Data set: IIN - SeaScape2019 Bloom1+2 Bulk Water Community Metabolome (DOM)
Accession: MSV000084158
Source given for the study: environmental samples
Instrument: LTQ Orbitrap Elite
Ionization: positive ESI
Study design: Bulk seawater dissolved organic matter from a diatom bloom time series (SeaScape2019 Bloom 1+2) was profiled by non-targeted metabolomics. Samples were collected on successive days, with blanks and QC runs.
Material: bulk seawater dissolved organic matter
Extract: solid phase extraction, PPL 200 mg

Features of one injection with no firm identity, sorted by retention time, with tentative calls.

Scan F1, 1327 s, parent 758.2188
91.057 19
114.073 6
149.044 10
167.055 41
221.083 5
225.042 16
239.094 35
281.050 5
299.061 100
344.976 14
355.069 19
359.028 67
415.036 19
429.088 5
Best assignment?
Likely siloxane background ion. (p = 0.95)

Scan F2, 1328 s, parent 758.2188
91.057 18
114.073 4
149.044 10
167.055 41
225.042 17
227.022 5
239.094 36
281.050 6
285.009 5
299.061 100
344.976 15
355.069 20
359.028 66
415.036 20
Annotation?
Likely siloxane background ion. (p = 0.95)

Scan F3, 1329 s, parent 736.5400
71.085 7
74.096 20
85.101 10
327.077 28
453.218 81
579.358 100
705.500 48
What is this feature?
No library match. No confident formula. Mass differences fit CH5N to 705.500. Low-mass fragments fit 85.101 C6H13+, 74.096 C4H12N+, 71.085 C5H11+.

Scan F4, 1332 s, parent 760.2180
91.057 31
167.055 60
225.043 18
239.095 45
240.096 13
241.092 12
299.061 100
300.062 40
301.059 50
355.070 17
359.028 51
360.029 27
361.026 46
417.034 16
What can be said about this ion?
Likely siloxane background ion. (p = 0.95)

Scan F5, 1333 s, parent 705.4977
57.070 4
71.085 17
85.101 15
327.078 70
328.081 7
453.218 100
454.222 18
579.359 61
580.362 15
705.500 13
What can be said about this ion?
C45H70O4P+; most likely C45H69O4P as [M+H]+. No structure assigned. (p = 0.72).
Ranked candidates for C45H69O4P [M+H]+: tris(4-nonylphenyl) phosphate, CCCCCCCCCc1ccc(OP(=O)(Oc2ccc(CCCCCCCCC)cc2)Oc2ccc(CCCCCCCCC)cc2)cc1: 9%; tris(2-nonylphenyl) phosphate, CCCCCCCCCc1ccccc1OP(=O)(Oc1ccccc1CCCCCCCCC)Oc1ccccc1CCCCCCCCC: 8%; tris[2-(7-methyloctyl)phenyl] phosphate, CC(C)CCCCCCc1ccccc1OP(=O)(Oc1ccccc1CCCCCCC(C)C)Oc1ccccc1CCCCCCC(C)C: 4%; none of these: 79%

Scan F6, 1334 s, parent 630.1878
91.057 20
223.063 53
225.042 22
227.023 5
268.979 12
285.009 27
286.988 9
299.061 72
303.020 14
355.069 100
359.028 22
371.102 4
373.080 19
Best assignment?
Likely siloxane background ion. (p = 0.95)

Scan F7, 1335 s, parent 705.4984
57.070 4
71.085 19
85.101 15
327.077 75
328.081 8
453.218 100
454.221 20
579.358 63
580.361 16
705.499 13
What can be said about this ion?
C45H70O4P+; most likely C45H69O4P as [M+H]+. No structure assigned. (p = 0.72).
Ranked candidates for C45H69O4P [M+H]+: tris(4-nonylphenyl) phosphate, CCCCCCCCCc1ccc(OP(=O)(Oc2ccc(CCCCCCCCC)cc2)Oc2ccc(CCCCCCCCC)cc2)cc1: 9%; tris(2-nonylphenyl) phosphate, CCCCCCCCCc1ccccc1OP(=O)(Oc1ccccc1CCCCCCCCC)Oc1ccccc1CCCCCCCCC: 8%; tris[2-(7-methyloctyl)phenyl] phosphate, CC(C)CCCCCCc1ccccc1OP(=O)(Oc1ccccc1CCCCCCC(C)C)Oc1ccccc1CCCCCCC(C)C: 4%; none of these: 79%

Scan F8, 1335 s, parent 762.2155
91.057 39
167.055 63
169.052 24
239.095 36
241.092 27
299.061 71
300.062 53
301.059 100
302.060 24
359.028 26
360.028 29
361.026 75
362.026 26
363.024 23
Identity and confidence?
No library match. No confident formula.

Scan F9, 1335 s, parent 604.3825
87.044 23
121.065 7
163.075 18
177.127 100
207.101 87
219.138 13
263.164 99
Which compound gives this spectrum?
[M+NH4]+ of C34H50O8, probably Cc1cc(CCC(=O)OCCOCCOCCOC(=O)CCc2cc(C)c(O)c(C(C)(C)C)c2)cc(C(C)(C)C)c1O. Likely class: Benzene and substituted derivatives. (p = 0.85).
Ranked candidates for C34H50O8 [M+NH4]+: Cc1cc(CCC(=O)OCCOCCOCCOC(=O)CCc2cc(C)c(O)c(C(C)(C)C)c2)cc(C(C)(C)C)c1O: 85%; none of these: 15%

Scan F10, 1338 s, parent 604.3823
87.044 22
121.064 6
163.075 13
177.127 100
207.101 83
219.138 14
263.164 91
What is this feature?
[M+NH4]+ of C34H50O8, probably Cc1cc(CCC(=O)OCCOCCOCCOC(=O)CCc2cc(C)c(O)c(C(C)(C)C)c2)cc(C(C)(C)C)c1O. Likely class: Benzene and substituted derivatives. (p = 0.84).
Ranked candidates for C34H50O8 [M+NH4]+: Cc1cc(CCC(=O)OCCOCCOCCOC(=O)CCc2cc(C)c(O)c(C(C)(C)C)c2)cc(C(C)(C)C)c1O: 84%; none of these: 16%

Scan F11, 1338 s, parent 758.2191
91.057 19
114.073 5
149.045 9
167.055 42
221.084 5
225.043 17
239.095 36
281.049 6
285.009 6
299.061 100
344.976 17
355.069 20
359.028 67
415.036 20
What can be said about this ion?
Likely siloxane background ion. (p = 0.95)

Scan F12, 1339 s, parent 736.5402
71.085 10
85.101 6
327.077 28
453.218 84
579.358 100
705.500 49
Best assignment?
Tentative composition C46H75NO4P+. Another ion of the same compound would help confirm this. (p = 0.57)

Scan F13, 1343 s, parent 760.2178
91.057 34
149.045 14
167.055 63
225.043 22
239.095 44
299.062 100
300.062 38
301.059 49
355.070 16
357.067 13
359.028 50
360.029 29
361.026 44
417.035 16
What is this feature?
Likely siloxane background ion. (p = 0.95)

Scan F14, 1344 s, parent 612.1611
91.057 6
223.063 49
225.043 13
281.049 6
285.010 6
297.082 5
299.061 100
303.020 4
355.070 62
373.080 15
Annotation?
Likely siloxane background ion. (p = 0.95)

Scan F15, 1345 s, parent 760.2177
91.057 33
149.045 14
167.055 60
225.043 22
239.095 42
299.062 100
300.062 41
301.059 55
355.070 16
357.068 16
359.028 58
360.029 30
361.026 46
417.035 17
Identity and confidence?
Likely siloxane background ion. (p = 0.95)

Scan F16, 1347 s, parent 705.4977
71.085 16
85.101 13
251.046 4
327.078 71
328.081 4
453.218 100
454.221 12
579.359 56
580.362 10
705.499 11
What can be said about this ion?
Tentative composition C45H70O4P+. (p = 0.67).
Ranked candidates for C45H69O4P [M+H]+: tris(2-nonylphenyl) phosphate, CCCCCCCCCc1ccccc1OP(=O)(Oc1ccccc1CCCCCCCCC)Oc1ccccc1CCCCCCCCC: 9%; tris[2-(7-methyloctyl)phenyl] phosphate, CC(C)CCCCCCc1ccccc1OP(=O)(Oc1ccccc1CCCCCCC(C)C)Oc1ccccc1CCCCCCC(C)C: 7%; tris(4-nonylphenyl) phosphate, CCCCCCCCCc1ccc(OP(=O)(Oc2ccc(CCCCCCCCC)cc2)Oc2ccc(CCCCCCCCC)cc2)cc1: 7%; CCCCCCC(C)(C)c1ccc(OP(=O)(Oc2ccc(C(C)(C)CCCCCC)cc2)Oc2ccc(C(C)(C)CCCCCC)cc2)cc1 (in silico): 4%; none of these: 73%

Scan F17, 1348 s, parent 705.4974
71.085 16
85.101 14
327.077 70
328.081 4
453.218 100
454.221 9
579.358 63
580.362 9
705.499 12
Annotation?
Tentative composition C45H70O4P+. Likely class: Organic phosphoric acids and derivatives. (p = 0.67).
Ranked candidates for C45H69O4P [M+H]+: tris(2-nonylphenyl) phosphate, CCCCCCCCCc1ccccc1OP(=O)(Oc1ccccc1CCCCCCCCC)Oc1ccccc1CCCCCCCCC: 9%; tris[2-(7-methyloctyl)phenyl] phosphate, CC(C)CCCCCCc1ccccc1OP(=O)(Oc1ccccc1CCCCCCC(C)C)Oc1ccccc1CCCCCCC(C)C: 7%; tris(4-nonylphenyl) phosphate, CCCCCCCCCc1ccc(OP(=O)(Oc2ccc(CCCCCCCCC)cc2)Oc2ccc(CCCCCCCCC)cc2)cc1: 7%; CCCCCCC(C)(C)c1ccc(OP(=O)(Oc2ccc(C(C)(C)CCCCCC)cc2)Oc2ccc(C(C)(C)CCCCCC)cc2)cc1 (in silico): 4%; none of these: 73%

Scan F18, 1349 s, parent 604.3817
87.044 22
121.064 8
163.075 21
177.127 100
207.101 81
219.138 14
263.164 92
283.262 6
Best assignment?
[M+NH4]+ of C34H50O8, probably Cc1cc(CCC(=O)OCCOCCOCCOC(=O)CCc2cc(C)c(O)c(C(C)(C)C)c2)cc(C(C)(C)C)c1O. (p = 0.83).
Ranked candidates for C34H50O8 [M+NH4]+: Cc1cc(CCC(=O)OCCOCCOCCOC(=O)CCc2cc(C)c(O)c(C(C)(C)C)c2)cc(C(C)(C)C)c1O: 83%; none of these: 17%

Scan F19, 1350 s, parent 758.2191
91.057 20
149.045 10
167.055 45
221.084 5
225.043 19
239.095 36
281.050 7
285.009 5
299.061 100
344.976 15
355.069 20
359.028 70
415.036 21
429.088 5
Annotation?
Likely siloxane background ion. (p = 0.95)

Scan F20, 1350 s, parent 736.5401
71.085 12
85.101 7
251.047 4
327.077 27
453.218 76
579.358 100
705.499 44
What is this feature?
Tentative composition C46H75NO4P+. Another ion of the same compound would help confirm this. (p = 0.53)

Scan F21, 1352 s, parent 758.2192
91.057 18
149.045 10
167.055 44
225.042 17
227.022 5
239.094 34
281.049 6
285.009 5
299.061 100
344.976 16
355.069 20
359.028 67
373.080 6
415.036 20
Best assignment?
Likely siloxane background ion. (p = 0.95)

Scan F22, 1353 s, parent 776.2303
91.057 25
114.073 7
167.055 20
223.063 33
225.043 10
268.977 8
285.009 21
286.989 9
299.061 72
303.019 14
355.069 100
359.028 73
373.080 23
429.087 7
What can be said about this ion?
Likely siloxane background ion. (p = 0.95)

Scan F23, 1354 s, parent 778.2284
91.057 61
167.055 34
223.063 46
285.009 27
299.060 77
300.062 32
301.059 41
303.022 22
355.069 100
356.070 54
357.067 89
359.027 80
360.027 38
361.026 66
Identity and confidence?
Likely siloxane background ion. (p = 0.95)

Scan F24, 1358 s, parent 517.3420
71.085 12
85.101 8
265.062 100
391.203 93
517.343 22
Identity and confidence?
Tentative composition C31H50O4P+. A better scan would help confirm this. (p = 0.86)

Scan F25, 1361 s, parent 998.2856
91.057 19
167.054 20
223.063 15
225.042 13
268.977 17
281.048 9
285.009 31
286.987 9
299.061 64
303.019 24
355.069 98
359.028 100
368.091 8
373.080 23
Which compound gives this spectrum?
Likely siloxane background ion. (p = 0.95)

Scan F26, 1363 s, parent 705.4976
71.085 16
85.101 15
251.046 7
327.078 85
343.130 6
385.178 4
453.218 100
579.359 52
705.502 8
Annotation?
Tentative composition C45H70O4P+. (p = 0.67).
Ranked candidates for C45H69O4P [M+H]+: tris(2-nonylphenyl) phosphate, CCCCCCCCCc1ccccc1OP(=O)(Oc1ccccc1CCCCCCCCC)Oc1ccccc1CCCCCCCCC: 9%; tris[2-(7-methyloctyl)phenyl] phosphate, CC(C)CCCCCCc1ccccc1OP(=O)(Oc1ccccc1CCCCCCC(C)C)Oc1ccccc1CCCCCCC(C)C: 7%; tris(4-nonylphenyl) phosphate, CCCCCCCCCc1ccc(OP(=O)(Oc2ccc(CCCCCCCCC)cc2)Oc2ccc(CCCCCCCCC)cc2)cc1: 7%; CCCCCCC(C)(C)c1ccc(OP(=O)(Oc2ccc(C(C)(C)CCCCCC)cc2)Oc2ccc(C(C)(C)CCCCCC)cc2)cc1 (in silico): 4%; none of these: 73%

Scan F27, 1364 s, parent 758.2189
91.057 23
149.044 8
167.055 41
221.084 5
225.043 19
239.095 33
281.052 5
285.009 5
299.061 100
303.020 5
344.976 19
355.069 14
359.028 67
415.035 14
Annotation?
Likely siloxane background ion. (p = 0.95)

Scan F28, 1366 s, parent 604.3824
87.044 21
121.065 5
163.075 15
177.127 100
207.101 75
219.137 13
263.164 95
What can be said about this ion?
[M+NH4]+ of C34H50O8, probably Cc1cc(CCC(=O)OCCOCCOCCOC(=O)CCc2cc(C)c(O)c(C(C)(C)C)c2)cc(C(C)(C)C)c1O. (p = 0.84).
Ranked candidates for C34H50O8 [M+NH4]+: Cc1cc(CCC(=O)OCCOCCOCCOC(=O)CCc2cc(C)c(O)c(C(C)(C)C)c2)cc(C(C)(C)C)c1O: 84%; none of these: 16%

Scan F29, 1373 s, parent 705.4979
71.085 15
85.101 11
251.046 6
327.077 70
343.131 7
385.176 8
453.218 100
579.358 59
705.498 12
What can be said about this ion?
Tentative composition C45H70O4P+. (p = 0.67).
Ranked candidates for C45H69O4P [M+H]+: tris(2-nonylphenyl) phosphate, CCCCCCCCCc1ccccc1OP(=O)(Oc1ccccc1CCCCCCCCC)Oc1ccccc1CCCCCCCCC: 9%; tris[2-(7-methyloctyl)phenyl] phosphate, CC(C)CCCCCCc1ccccc1OP(=O)(Oc1ccccc1CCCCCCC(C)C)Oc1ccccc1CCCCCCC(C)C: 7%; tris(4-nonylphenyl) phosphate, CCCCCCCCCc1ccc(OP(=O)(Oc2ccc(CCCCCCCCC)cc2)Oc2ccc(CCCCCCCCC)cc2)cc1: 7%; CCCCCCC(C)(C)c1ccc(OP(=O)(Oc2ccc(C(C)(C)CCCCCC)cc2)Oc2ccc(C(C)(C)CCCCCC)cc2)cc1 (in silico): 4%; none of these: 73%
